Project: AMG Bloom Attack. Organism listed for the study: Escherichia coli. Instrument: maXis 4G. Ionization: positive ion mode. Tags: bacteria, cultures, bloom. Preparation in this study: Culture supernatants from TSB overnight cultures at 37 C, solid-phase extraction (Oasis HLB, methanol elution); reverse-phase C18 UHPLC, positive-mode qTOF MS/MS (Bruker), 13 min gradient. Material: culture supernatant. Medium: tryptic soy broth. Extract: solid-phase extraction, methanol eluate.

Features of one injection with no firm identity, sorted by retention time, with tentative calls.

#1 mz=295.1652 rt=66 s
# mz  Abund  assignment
84.0470  2
84.9602  2
86.0961  100  C5H12N+
87.0999  2
110.0696  3
120.0761  4
136.0625  20
165.0526  4
182.0792  10  C9H12NO3+ (loss of C6H11NO)
211.1406  2
221.1770  2
291.0869  2
295.1646  6  precursor
Assignment: [M+H]+ of C15H22N2O4; probably H-Leu-Tyr-OH, CC(C)CC(N)C(=O)NC(Cc1ccc(O)cc1)C(=O)O or a near isomer.
Possible structures for C15H22N2O4 [M+H]+ (probability): H-Leu-Tyr-OH, CC(C)CC(N)C(=O)NC(Cc1ccc(O)cc1)C(=O)O 0.24; Ile-Tyr, CCC(C)C(N)C(=O)NC(Cc1ccc(O)cc1)C(=O)O 0.13; not listed 0.63

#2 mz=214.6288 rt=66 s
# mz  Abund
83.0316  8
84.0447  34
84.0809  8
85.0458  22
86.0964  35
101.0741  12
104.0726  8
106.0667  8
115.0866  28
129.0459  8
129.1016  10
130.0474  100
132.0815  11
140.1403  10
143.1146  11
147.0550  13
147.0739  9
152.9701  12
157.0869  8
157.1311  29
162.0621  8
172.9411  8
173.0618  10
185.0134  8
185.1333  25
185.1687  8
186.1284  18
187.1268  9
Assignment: No confident formula. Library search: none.

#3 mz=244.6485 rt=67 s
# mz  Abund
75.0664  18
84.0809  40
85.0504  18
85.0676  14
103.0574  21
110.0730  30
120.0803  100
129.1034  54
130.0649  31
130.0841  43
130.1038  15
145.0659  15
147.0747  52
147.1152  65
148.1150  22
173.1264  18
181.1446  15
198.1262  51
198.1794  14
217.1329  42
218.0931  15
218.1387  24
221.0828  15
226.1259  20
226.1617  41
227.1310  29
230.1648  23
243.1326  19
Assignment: No confident formula. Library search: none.

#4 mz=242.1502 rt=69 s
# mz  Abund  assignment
82.0631  3
84.0441  43  C4H6NO+ (loss of C7H14N2O2)
84.0819  9  C5H10N+ (loss of C6H10N2O3)
86.0970  43  C5H12N+ (loss of C6H8N2O3)
114.0879  4
115.0899  3
116.0747  3
120.0800  17  C8H10N+ (loss of C3H10N2O3)
129.0645  14  C5H9N2O2+ (loss of C6H11NO)
136.0775  3
141.0986  5
147.1100  5
169.0495  4
169.1392  5
176.0912  3
180.0961  3
181.0856  3
181.1004  3
194.1049  4
197.0711  4
197.1304  100
198.1257  10
199.1293  3
205.0797  5
209.1048  3
217.1395  7
225.1249  64  C11H17N2O3+ (loss of NH3)
226.1207  6
Assignment: The ion is C11H20N3O3+.

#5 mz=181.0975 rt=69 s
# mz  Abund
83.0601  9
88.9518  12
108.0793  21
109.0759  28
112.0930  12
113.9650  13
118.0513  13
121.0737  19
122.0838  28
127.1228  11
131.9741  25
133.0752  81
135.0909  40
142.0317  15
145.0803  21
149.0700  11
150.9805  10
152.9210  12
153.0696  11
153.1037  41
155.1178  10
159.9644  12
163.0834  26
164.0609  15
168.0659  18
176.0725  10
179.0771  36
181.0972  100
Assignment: Tentative composition C9H13N2O2+.

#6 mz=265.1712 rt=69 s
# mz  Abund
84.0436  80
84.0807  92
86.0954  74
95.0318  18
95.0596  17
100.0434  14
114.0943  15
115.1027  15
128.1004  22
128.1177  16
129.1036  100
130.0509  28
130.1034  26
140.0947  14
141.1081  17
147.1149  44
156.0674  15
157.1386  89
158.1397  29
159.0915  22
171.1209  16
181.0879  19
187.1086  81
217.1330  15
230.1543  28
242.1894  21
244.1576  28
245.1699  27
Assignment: Small ions: 86.0954 C5H12N+, 84.0807 C5H10N+. Possible markers: 86.0954 (leucine or isoleucine immonium), 84.0807 (lysine or pipecolate immonium). No confident formula. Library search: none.

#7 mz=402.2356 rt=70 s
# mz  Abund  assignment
86.0963  42  C5H12N+
87.0539  6
110.0727  3
116.0349  2
129.1025  17  C6H13N2O+
130.1044  2
133.0608  100  C4H9N2O3+
134.0636  5
143.1194  4
157.0971  14  C7H13N2O2+
171.1136  55  C8H15N2O2+
172.1157  5
214.1175  3
215.1038  7  C9H15N2O4+ (loss of C8H17N3O2)
225.1605  15  C12H21N2O2+ (loss of C5H11N3O4)
226.1605  3
232.1306  63
233.1322  6
242.1878  9
270.1819  56  C13H24N3O3+ (loss of C4H8N2O3)
271.1871  8
272.1302  2
289.1512  45
290.1537  3
384.2226  3
385.2098  11  C17H29N4O6+ (loss of NH3)
386.2139  3
402.2354  44  precursor
Assignment: C17H32N5O6+; most likely C17H31N5O6 as [M+H]+. No structure assigned.

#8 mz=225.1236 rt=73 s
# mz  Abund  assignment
82.0659  8  C5H8N+ (loss of C6H9NO3)
84.0453  31  C4H6NO+ (loss of C7H11NO2)
84.0828  20
85.0369  8
86.0961  100  C5H12N+ (loss of C6H5NO3)
87.0993  8
91.0576  11
108.0775  9
114.0979  9
117.9546  9
122.9871  10
129.1077  7
141.0652  13  C6H9N2O2+ (loss of C5H8O)
141.9614  8
154.0323  7
161.9482  8
176.0952  7
177.1023  16  C10H13N2O+ (loss of CH4O2)
177.9803  8
179.1174  16  C10H15N2O+ (loss of CH2O2)
188.0311  7
195.0689  8
197.1293  37  C10H17N2O2+ (loss of CO)
200.0495  7
207.1158  7
209.9606  11
212.0952  7
225.1219  75  precursor
Assignment: Tentative composition C11H17N2O3+.
Possible structures (probability): Pyroglutamylleucine, CC(C)CC(NC(=O)C1CCC(=O)N1)C(=O)O as [M+H-H2O]+ 0.08; 1-[3-(dimethylamino)propyl]-4-oxopyridine-3-carboxylic acid, CN(C)CCCn1ccc(=O)c(C(=O)O)c1 as [M+H]+ 0.03; not listed 0.89

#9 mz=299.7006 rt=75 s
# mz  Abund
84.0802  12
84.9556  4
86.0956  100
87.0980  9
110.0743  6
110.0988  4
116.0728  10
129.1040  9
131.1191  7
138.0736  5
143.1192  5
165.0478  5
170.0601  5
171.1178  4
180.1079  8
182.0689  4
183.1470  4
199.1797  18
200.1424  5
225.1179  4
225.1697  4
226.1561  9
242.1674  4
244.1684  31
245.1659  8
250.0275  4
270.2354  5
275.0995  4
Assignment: Small ions: 86.0956 C5H12N+, 84.0802 C5H10N+. Possible markers: 86.0956 (leucine or isoleucine immonium). No confident formula. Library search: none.

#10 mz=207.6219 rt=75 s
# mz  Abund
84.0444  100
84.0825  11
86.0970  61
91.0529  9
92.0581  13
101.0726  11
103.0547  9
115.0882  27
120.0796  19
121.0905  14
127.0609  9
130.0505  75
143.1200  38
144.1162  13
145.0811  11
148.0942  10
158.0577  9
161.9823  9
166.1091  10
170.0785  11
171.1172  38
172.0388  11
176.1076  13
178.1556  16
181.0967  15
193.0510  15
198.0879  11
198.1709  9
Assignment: No confident formula. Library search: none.

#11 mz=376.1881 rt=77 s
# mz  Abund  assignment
86.0960  8  C5H12N+
106.0493  2
116.0713  19  C5H10NO2+
119.0506  7
129.1011  7  C6H13N2O+
136.0760  34  C8H10NO+
143.1190  3
157.0967  9  C7H13N2O2+
171.1123  10  C8H15N2O2+
205.1162  6  C8H17N2O4+ (loss of C11H9NO)
206.1265  2
207.1218  2
225.1600  3
233.1297  100
234.1350  11
261.1248  67
262.1278  15
263.1423  2
270.1838  8  C18H24NO+ (loss of CH2N2O4)
271.1837  3
279.1364  34
280.1439  3
348.0651  5
376.1877  6  precursor
Assignment: [M+H]+ of C19H25N3O5; probably Pro-Tyr-Pro, O=C(NC(Cc1ccc(O)cc1)C(=O)N1CCCC1C(=O)O)C1CCCN1 or a near isomer.
Possible structures for C19H25N3O5 [M+H]+ (probability): Pro-Tyr-Pro, O=C(NC(Cc1ccc(O)cc1)C(=O)N1CCCC1C(=O)O)C1CCCN1 0.72; not listed 0.28

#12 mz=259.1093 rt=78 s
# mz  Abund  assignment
84.0428  25  C4H6NO+ (loss of C10H9NO2)
91.0541  21  C7H7+ (loss of C7H8N2O3)
93.0535  6  C3H9O3+ (loss of C11H6N2)
101.1113  6
103.0557  16
105.0656  8  C3H9N2O2+ (loss of C11H6O)
110.0750  15
114.1265  5
118.0657  10  C8H8N+ (loss of C6H7NO3)
120.0813  100  C8H10N+ (loss of C6H5NO3)
123.0722  5
130.0534  8
133.0607  8  C4H9N2O3+ (loss of C10H6)
141.1723  7
143.0764  11
146.0501  6
175.0452  6
175.0851  15  C10H11N2O+ (loss of C4H4O2)
177.0918  6  C11H13O2+ (loss of C3H2N2O)
188.0656  7
189.0153  7
203.0846  6
216.9554  7
231.1131  40  C13H15N2O2+ (loss of CO)
233.0631  6
241.1442  7
245.0949  19
259.1122  11
Assignment: Tentative composition C14H15N2O3+. A better scan would help confirm this.

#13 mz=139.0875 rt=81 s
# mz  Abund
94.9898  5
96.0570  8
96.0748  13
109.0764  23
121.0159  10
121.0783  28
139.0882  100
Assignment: Precursor loses CH2O to 109.0764. Small ions: 109.0764 C6H9N2+. No confident formula. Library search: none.

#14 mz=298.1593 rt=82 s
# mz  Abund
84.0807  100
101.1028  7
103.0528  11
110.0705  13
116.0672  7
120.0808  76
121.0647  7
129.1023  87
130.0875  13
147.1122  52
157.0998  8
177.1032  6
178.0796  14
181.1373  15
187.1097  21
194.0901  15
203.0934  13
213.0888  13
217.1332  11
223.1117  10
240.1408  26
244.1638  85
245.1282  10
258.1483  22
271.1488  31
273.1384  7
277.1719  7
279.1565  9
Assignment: Precursor loses HCN to 271.1488. Small ions: 130.0875 C6H12NO2+, 120.0808 C8H10N+, 84.0807 C5H10N+. Possible markers: 120.0808 (phenylalanine immonium), 84.0807 (lysine or pipecolate immonium). No confident formula. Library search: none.

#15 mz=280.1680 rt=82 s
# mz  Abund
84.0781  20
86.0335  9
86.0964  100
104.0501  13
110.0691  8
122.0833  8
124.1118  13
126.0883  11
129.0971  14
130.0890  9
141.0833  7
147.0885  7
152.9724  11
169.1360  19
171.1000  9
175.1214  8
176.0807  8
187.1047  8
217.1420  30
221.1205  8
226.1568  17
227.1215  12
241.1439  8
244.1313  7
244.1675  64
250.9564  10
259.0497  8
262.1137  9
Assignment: Small ions: 86.0964 C5H12N+. Possible markers: 86.0964 (leucine or isoleucine immonium). Candidate ion formulas, none certain: C14H22N3O3+ (score 0.16, explains 57%). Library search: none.

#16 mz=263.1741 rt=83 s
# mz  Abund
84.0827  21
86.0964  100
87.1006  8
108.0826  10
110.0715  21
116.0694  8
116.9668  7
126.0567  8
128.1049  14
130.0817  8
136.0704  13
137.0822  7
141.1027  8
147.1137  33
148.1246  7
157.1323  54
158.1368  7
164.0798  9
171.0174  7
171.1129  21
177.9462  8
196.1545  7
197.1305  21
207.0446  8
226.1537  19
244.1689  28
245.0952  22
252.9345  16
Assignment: Small ions: 116.0694 C5H10NO2+, 86.0964 C5H12N+. Possible markers: 86.0964 (leucine or isoleucine immonium). Candidate ion formulas, none certain: C15H23N2O2+ (score 0.18, explains 49%). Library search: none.

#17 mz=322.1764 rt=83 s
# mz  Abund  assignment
120.0806  100  C8H10N+
121.0843  11
219.1499  85  C13H19N2O+ (loss of C3H5NO3)
220.1538  11
223.1076  78  C11H15N2O3+ (loss of C5H9NO)
224.1151  8
247.1456  24  C14H19N2O2+ (loss of C2H5NO2)
248.1445  3
Assignment: [M+H]+ of C16H23N3O4; probably Val-Phe-Gly, CC(C)C(N)C(=O)NC(Cc1ccccc1)C(=O)NCC(=O)O or a near isomer.
Possible structures for C16H23N3O4 [M+H]+ (probability): Val-Phe-Gly, CC(C)C(N)C(=O)NC(Cc1ccccc1)C(=O)NCC(=O)O 0.79; not listed 0.21

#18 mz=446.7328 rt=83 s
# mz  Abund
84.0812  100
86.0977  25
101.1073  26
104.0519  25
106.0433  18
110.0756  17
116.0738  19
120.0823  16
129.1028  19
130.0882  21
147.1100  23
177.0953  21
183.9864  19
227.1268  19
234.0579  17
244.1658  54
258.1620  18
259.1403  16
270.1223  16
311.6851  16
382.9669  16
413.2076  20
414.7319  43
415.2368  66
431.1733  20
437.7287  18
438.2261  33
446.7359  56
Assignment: Small ions: 101.1073 C5H13N2+, 86.0977 C5H12N+, 84.0812 C5H10N+. Possible markers: 86.0977 (leucine or isoleucine immonium), 84.0812 (lysine or pipecolate immonium). No confident formula. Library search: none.

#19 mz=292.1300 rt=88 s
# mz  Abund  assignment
86.1018  5
91.0539  8  C7H7+
115.0509  15  C4H7N2O2+ (loss of C10H11NO2)
118.0669  8
120.0777  7
129.1007  10  C6H13N2O+ (loss of C8H5NO3)
130.0643  15  C9H8N+ (loss of C5H10N2O4)
131.0729  5
132.0805  28  C9H10N+ (loss of C5H8N2O4)
133.0816  11
136.0778  24
144.0818  12  C10H10N+ (loss of C4H8N2O4)
146.0597  29  C9H8NO+ (loss of C5H10N2O3)
147.0557  7  C8H7N2O+ (loss of C6H11NO3)
147.1074  5
157.1321  6
159.0922  29  C10H11N2+ (loss of C4H7NO4)
187.0839  7
188.0706  100  C11H10NO2+ (loss of C3H8N2O2)
191.0792  9  C10H11N2O2+ (loss of C4H7NO2)
205.0984  63  C11H13N2O2+ (loss of C3H5NO2)
209.1053  6
243.0874  7
246.1219  17  C13H16N3O2+ (loss of CH2O2)
274.0194  6
274.1205  8  C14H16N3O3+ (loss of H2O)
283.1632  5
292.1305  38  precursor
Assignment: [M+H]+ of C14H17N3O4; probably NC(CO)C(=O)NC(Cc1c[nH]c2ccccc12)C(=O)O or a near isomer. Likely class: Carboxylic acids and derivatives.
Possible structures for C14H17N3O4 [M+H]+ (probability): NC(CO)C(=O)NC(Cc1c[nH]c2ccccc12)C(=O)O 0.71; NC(COC(=O)C(N)Cc1c[nH]c2ccccc12)C(=O)O 0.04; not listed 0.25
